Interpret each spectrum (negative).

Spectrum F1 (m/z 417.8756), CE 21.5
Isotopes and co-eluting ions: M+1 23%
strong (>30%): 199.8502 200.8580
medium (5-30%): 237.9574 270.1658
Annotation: Likely inorganic or metal-containing ion. A better scan would help confirm this. (p = 0.78). Observed at 2446 s.

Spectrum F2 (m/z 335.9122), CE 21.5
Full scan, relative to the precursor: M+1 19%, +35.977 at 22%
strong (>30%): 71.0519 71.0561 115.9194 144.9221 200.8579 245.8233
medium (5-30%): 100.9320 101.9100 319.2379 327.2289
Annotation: Likely inorganic or metal-containing ion. (p = 0.80). Observed at 2447 s.

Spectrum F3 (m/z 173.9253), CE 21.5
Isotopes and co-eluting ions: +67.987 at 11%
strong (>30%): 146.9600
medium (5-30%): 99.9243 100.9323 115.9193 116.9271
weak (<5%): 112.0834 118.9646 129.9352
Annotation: Likely inorganic or metal-containing ion. (p = 0.80). Observed at 2445 s.

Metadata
Organism: Solanum lycopersicum
Acquired on: Thermo Q Exactive Plus Orbitrap
Sample: strain: Moneymaker; method: C30 reversed phase, negative mode; extract: isopropanol/chloroform/methanol lipid extraction; material: roots; treatment: hypoxia (48 h waterlogging); chromatography: Reversed phase; Thermo Accucore C30 (150 x 2.1mm,2.6um)
Data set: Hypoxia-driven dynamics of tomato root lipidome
